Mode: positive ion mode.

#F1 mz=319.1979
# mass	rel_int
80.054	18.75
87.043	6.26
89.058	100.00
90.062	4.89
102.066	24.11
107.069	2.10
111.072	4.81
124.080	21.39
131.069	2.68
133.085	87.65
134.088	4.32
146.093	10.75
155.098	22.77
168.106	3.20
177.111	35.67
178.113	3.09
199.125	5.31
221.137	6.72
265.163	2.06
Low-mass fragments fit 89.058 C4H9O2+, 87.043 C4H7O2+. It comes off at 191 s.

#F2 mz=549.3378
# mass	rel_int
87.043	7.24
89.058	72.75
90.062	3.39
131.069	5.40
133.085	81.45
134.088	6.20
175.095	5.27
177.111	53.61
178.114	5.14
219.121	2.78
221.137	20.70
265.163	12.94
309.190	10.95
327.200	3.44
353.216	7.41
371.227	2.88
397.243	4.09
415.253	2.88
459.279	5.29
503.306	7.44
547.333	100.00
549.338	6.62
Low-mass fragments fit 89.058 C4H9O2+, 87.043 C4H7O2+. It comes off at 183 s.

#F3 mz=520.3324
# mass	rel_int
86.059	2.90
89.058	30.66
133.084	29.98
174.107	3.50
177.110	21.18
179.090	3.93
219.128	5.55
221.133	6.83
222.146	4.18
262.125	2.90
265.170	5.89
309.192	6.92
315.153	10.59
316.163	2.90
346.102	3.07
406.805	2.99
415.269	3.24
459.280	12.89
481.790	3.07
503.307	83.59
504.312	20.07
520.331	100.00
[M+NH4]+ of C22H46O12, probably undecaethylene glycol, OCCOCCOCCOCCOCCOCCOCCOCCOCCOCCOCCO. It comes off at 185 s.
Chance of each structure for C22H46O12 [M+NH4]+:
undecaethylene glycol, OCCOCCOCCOCCOCCOCCOCCOCCOCCOCCOCCO, p=0.81
none of these, p=0.19
Annotated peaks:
89.058 C4H9O2+
133.084 C6H13O3+
177.110 C8H17O4+
179.090 C7H15O5+
221.133 C17H17+
222.146 C13H20NO2+
459.280 C20H43O11+
503.307 C22H47O12+
520.331 C22H50NO12+ precursor

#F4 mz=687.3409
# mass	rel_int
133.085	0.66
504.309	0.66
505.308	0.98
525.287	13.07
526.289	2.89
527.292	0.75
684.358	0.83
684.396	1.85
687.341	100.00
Ion C28H56NaO17+, likely [M+Na]+ of C28H56O17; structure open. It comes off at 170 s.
Chance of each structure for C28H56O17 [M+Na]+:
OCCOCCOCCOCCOCCOCCOCCOCCOCCOCCOCCOC1OC(CO)C(O)C(O)C1O (in silico), p=0.18
none of these, p=0.82
Annotated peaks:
133.085 C6H13O3+
687.341 C28H56NaO17+ precursor

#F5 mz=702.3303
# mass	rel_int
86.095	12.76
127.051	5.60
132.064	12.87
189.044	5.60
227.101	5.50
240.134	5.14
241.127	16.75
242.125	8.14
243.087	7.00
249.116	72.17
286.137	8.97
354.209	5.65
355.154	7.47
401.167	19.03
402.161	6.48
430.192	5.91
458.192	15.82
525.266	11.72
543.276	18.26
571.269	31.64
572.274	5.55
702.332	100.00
Ion C29H48N7O13+, likely [M+H]+ of C29H47N7O13; structure open. A better scan would help confirm this. It comes off at 175 s.
Annotated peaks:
86.095 C5H12N+
127.051 C5H7N2O2+
249.116 C8H17N4O5+
702.332 C29H48N7O13+ precursor

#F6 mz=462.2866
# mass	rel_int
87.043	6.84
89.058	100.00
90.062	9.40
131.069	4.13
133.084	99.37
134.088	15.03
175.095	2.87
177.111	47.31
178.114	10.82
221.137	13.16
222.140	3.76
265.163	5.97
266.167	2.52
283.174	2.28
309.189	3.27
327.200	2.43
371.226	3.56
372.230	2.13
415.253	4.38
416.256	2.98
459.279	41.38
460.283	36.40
Ion C19H44NO11+, likely [M+NH4]+ of C19H40O11; structure open. A better scan would help confirm this. It comes off at 172 s.
Chance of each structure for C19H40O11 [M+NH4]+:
OCCOCCOCCOCCOCCOCCOCCOCCOCCOCO, p=0.23
COC(O)COCCOCCOCCOCCOCCOCCOCCOCCO, p=0.03
none of these, p=0.74
Annotated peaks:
87.043 C4H7O2+
89.058 C4H9O2+
131.069 C6H11O3+
133.084 C6H13O3+
177.111 C8H17O4+
221.137 C10H21O5+
415.253 C18H39O10+

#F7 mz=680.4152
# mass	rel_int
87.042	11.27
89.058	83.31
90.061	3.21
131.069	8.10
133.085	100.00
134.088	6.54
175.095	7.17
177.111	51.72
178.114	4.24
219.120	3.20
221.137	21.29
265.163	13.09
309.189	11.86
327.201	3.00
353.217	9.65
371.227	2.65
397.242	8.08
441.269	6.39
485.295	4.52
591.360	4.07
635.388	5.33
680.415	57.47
Low-mass fragments fit 89.058 C4H9O2+, 87.042 C4H7O2+. Ranked ion formulas (unconfirmed): C40H58NO8+ (91% of fragment height). It comes off at 195 s.

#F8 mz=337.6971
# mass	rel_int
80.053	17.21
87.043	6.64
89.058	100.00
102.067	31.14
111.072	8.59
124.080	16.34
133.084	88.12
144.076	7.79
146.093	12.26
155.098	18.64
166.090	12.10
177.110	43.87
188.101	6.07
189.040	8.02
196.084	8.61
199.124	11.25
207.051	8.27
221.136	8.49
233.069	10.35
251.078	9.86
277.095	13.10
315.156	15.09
Low-mass fragments fit 89.058 C4H9O2+, 87.043 C4H7O2+. It comes off at 192 s.

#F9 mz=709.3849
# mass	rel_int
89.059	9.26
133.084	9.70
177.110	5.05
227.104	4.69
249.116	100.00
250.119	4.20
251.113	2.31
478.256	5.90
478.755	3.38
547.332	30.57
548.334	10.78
Tentative composition C30H61O18+. A better scan would help confirm this. Much of the strong signal is not assigned to this ion. It comes off at 175 s.

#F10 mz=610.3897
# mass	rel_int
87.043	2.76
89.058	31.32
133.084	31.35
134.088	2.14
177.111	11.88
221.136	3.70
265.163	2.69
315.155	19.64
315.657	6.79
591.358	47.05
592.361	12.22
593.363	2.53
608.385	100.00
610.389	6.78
Tentatively HO-PEG13-OH, OCCOCCOCCOCCOCCOCCOCCOCCOCCOCCOCCOCCOCCO (C26H54O14, [M+NH4]+). The selected precursor is its M+2 isotope peak. It comes off at 186 s.

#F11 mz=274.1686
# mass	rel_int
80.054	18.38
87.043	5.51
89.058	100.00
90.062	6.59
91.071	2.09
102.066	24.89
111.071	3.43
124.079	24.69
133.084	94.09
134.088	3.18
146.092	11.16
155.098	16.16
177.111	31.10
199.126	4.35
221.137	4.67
Unknown. It comes off at 182 s.

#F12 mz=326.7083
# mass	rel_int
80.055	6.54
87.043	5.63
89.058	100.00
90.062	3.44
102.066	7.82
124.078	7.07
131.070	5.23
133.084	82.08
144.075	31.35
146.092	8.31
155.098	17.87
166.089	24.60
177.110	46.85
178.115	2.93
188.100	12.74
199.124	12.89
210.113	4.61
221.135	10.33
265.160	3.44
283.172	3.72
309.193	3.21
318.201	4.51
Low-mass fragments fit 89.058 C4H9O2+, 87.043 C4H7O2+. It comes off at 189 s.

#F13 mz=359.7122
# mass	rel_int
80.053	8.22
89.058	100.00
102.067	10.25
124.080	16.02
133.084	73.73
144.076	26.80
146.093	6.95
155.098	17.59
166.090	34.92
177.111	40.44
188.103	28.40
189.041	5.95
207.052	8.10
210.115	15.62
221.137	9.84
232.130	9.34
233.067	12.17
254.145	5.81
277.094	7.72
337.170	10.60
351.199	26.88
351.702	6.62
Low-mass fragments fit 89.058 C4H9O2+. It comes off at 196 s.

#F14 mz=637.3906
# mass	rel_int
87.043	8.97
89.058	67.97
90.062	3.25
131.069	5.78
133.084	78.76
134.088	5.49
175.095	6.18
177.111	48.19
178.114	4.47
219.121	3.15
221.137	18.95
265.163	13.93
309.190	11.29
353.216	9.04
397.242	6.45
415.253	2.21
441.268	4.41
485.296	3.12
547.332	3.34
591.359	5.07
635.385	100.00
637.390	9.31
Tentatively HO-PEG14-OH, OCCOCCOCCOCCOCCOCCOCCOCCOCCOCCOCCOCCOCCOCCO (C28H58O15, [M+H]+). The selected precursor is its M+2 isotope peak. It comes off at 190 s.

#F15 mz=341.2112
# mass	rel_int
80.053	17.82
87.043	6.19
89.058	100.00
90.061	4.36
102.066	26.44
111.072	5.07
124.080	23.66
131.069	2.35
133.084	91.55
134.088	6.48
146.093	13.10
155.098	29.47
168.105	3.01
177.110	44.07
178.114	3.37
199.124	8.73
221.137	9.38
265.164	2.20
Low-mass fragments fit 89.058 C4H9O2+, 87.043 C4H7O2+. It comes off at 195 s.

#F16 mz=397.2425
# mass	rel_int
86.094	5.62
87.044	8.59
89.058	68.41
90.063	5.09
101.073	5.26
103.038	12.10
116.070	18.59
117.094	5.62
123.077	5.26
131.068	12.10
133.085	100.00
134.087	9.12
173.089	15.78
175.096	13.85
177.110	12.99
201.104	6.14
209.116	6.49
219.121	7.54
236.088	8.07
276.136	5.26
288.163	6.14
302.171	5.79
Tentative composition C18H37O9+. It comes off at 166 s.
Chance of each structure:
Nonaethylene glycol, OCCOCCOCCOCCOCCOCCOCCOCCOCCO as [M+H-H2O]+, p=0.30
CC(C)(C)OC(=O)COCCOCCOCCOCCOCCOCCO as [M+H]+, p=0.11
none of these, p=0.59
Annotated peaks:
87.044 C4H7O2+
89.058 C4H9O2+
103.038 C4H7O3+
131.068 C6H11O3+
133.085 C6H13O3+
175.096 C8H15O4+
177.110 C8H17O4+
209.116 C12H17O3+
219.121 C10H19O5+

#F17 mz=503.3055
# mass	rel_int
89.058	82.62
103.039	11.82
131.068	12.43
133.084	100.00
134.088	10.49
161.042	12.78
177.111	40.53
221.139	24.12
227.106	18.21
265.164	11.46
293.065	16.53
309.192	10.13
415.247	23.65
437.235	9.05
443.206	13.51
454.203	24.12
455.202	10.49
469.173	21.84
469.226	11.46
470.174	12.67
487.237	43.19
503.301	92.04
[M+H]+ of C22H46O12, probably undecaethylene glycol, OCCOCCOCCOCCOCCOCCOCCOCCOCCOCCOCCO. It comes off at 169 s.
Chance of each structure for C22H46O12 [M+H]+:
undecaethylene glycol, OCCOCCOCCOCCOCCOCCOCCOCCOCCOCCOCCO, p=0.83
none of these, p=0.17
Annotated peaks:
89.058 C4H9O2+
103.039 C4H7O3+
131.068 C6H11O3+
133.084 C6H13O3+
161.042 C6H9O5+
177.111 C8H17O4+
221.139 C10H21O5+
227.106 C15H15O2+
265.164 C12H25O6+
309.192 C14H29O7+
415.247 C18H39O10+
437.235 C20H37O10+
503.301 C22H47O12+ precursor

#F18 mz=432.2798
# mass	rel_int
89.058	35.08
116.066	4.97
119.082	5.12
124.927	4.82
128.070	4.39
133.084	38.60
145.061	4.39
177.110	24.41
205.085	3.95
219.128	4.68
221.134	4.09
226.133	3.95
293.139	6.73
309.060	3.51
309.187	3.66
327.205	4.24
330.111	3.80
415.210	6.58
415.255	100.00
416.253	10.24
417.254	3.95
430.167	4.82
[M+NH4]+ of C18H38O10, probably Nonaethylene glycol, OCCOCCOCCOCCOCCOCCOCCOCCOCCO. Class: Organooxygen compounds. It comes off at 176 s.
Chance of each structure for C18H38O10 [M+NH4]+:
Nonaethylene glycol, OCCOCCOCCOCCOCCOCCOCCOCCOCCO, p=0.83
none of these, p=0.17
Annotated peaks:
89.058 C4H9O2+
133.084 C6H13O3+
177.110 C8H17O4+
415.255 C18H39O10+

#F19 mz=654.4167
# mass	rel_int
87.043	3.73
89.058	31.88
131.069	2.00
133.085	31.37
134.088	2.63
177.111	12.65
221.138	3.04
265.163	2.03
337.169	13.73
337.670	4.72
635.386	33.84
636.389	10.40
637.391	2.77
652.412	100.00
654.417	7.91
Tentatively HO-PEG14-OH, OCCOCCOCCOCCOCCOCCOCCOCCOCCOCCOCCOCCOCCOCCO (C28H58O15, [M+NH4]+). The selected precursor is its M+2 isotope peak. It comes off at 191 s.

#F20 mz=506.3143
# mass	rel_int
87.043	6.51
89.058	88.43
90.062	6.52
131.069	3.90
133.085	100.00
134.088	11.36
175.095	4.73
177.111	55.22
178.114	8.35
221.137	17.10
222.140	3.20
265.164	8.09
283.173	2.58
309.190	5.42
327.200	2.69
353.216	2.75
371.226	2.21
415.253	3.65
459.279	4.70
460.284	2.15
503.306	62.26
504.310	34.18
Low-mass fragments fit 89.058 C4H9O2+, 87.043 C4H7O2+. It comes off at 179 s.

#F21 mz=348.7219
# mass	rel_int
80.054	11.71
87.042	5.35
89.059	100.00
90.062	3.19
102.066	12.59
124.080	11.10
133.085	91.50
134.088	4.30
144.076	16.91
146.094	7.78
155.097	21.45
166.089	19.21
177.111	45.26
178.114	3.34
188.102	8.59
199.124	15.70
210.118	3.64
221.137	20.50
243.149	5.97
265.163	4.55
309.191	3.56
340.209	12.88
Low-mass fragments fit 89.059 C4H9O2+, 87.042 C4H7O2+. It comes off at 195 s.

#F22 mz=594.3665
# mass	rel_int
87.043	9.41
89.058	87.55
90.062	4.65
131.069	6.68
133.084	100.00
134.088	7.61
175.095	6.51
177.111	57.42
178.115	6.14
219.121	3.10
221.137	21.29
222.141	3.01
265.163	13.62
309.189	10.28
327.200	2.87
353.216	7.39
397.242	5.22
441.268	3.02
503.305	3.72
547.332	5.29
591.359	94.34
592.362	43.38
Ion C25H56NO14+, likely [M+NH4]+ of C25H52O14; structure open. Class: Organooxygen compounds. It comes off at 187 s.
Chance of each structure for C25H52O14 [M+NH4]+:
OCCOCCOCCOCCOCCOCCOCCOCCOCCOCCOCCOCCOCO (in silico), p=0.08
OCCOCCOCCOCCOCCOCCOCCOCCOCCOCCOCCOCC(O)CO (in silico), p=0.05
none of these, p=0.87
Annotated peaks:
87.043 C4H7O2+
89.058 C4H9O2+
131.069 C6H11O3+
133.084 C6H13O3+
175.095 C8H15O4+
177.111 C8H17O4+
221.137 C10H21O5+
265.163 C12H25O6+
309.189 C14H29O7+
547.332 C24H51O13+

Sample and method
Organism or sample type: Homo sapiens
Mass spectrometer: maXis impact HD
Preparation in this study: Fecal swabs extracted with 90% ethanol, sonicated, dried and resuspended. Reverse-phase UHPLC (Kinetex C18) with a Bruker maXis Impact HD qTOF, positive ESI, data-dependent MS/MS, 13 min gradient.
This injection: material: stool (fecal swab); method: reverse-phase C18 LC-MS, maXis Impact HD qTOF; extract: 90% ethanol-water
Project: American Gut Phase 1 - Metabolomics
Tags: human, stool, fecal, metabolome
Accession: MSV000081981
